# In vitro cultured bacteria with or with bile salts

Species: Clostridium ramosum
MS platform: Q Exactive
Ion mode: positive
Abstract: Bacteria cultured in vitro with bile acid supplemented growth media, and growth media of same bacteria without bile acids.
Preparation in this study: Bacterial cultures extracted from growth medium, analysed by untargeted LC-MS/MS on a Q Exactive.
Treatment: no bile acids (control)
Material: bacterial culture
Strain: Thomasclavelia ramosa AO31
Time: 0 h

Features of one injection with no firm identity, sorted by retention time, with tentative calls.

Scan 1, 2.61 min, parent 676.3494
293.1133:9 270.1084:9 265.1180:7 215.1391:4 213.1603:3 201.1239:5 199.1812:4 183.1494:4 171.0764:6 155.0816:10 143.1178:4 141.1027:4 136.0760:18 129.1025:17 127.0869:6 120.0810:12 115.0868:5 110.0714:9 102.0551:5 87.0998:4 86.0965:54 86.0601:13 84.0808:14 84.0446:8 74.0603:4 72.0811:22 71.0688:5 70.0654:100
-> Fragments with one fitting formula: 171.0764 C7H11N2O3+, 155.0816 C7H11N2O2+, 136.0760 C8H10NO+, 129.1025 C6H13N2O+, 127.0869 C6H11N2O+, 120.0810 C8H10N+, 110.0714 C5H8N3+, 86.0965 C5H12N+, 86.0601 C4H8NO+, 84.0808 C5H10N+, 84.0446 C4H6NO+, 72.0811 C4H10N+, 70.0654 C4H8N+. Often a marker: 136.0760 (tyrosine immonium), 86.0965 (leucine or isoleucine immonium), 70.0654 (proline immonium); isomers are possible. No formula scored well. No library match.

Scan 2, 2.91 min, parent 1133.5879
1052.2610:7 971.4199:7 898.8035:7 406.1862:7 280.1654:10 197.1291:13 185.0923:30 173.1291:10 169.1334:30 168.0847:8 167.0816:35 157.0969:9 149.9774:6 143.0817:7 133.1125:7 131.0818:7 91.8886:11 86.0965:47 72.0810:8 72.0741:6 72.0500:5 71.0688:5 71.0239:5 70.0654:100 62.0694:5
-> Fragments with one fitting formula: 173.1291 C8H17N2O2+, 169.1334 C9H17N2O+, 167.0816 C8H11N2O2+, 143.0817 C6H11N2O2+, 131.0818 C5H11N2O2+, 86.0965 C5H12N+, 72.0810 C4H10N+, 71.0239 C2H3N2O+, 70.0654 C4H8N+. Often a marker: 86.0965 (leucine or isoleucine immonium), 70.0654 (proline immonium); isomers are possible. No formula scored well. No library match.

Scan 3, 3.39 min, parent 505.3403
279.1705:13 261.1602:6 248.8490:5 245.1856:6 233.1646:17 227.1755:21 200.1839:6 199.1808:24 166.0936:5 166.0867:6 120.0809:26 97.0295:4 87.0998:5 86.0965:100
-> [M+H]+ of C27H44N4O5; a weak lead is CC(C)CC(N)C(=O)NC(CC(C)C)C(=O)NC(CC(C)C)C(=O)NC(Cc1ccccc1)C(=O)O or something close to it. Class: Polypeptides.
Assigned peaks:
  m/z 279.1705 C15H23N2O3+
  m/z 261.1602 C15H21N2O2+
  m/z 245.1856 C12H25N2O3+
  m/z 233.1646 C14H21N2O+
  m/z 227.1755 C12H23N2O2+
  m/z 199.1808 C11H23N2O+
  m/z 166.0867 C9H12NO2+
  m/z 120.0809 C8H10N+
  m/z 86.0965 C5H12N+
Candidates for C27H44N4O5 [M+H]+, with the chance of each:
  CC(C)CC(N)C(=O)NC(CC(C)C)C(=O)NC(CC(C)C)C(=O)NC(Cc1ccccc1)C(=O)O (0.16)
  CCC(C)C(N)C(=O)NC(C(=O)NC(C(=O)NC(Cc1ccccc1)C(=O)O)C(C)CC)C(C)CC (0.06)
  other (0.78)

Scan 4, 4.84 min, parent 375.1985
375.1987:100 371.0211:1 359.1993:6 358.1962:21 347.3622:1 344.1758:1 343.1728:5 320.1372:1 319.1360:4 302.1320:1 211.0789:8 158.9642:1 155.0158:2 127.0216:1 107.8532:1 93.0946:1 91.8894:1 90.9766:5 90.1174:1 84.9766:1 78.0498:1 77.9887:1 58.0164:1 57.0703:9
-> Likely formula C22H30O3S ([M+H]+, ion C22H31O3S+). Class: Benzene and substituted derivatives.
Assigned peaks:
  m/z 375.1987 C22H31O3S+ precursor
  m/z 358.1962 C22H30O2S+•
  m/z 343.1728 C21H27O2S+ (loss of CH4O)
  m/z 319.1360 C18H23O3S+ (loss of C4H8)
  m/z 211.0789 C11H15O2S+
  m/z 155.0158 C7H7O2S+
  m/z 127.0216 C6H7OS+
  m/z 57.0703 C4H9+
Candidates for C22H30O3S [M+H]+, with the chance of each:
  Cc1cc(O)c(C(C)(C)C)cc1S(=O)c1cc(C(C)(C)C)c(O)cc1C (0.36)
  Cc1cc(S(=O)c2cc(C)c(O)c(C(C)(C)C)c2)cc(C(C)(C)C)c1O (0.18)
  other (0.46)
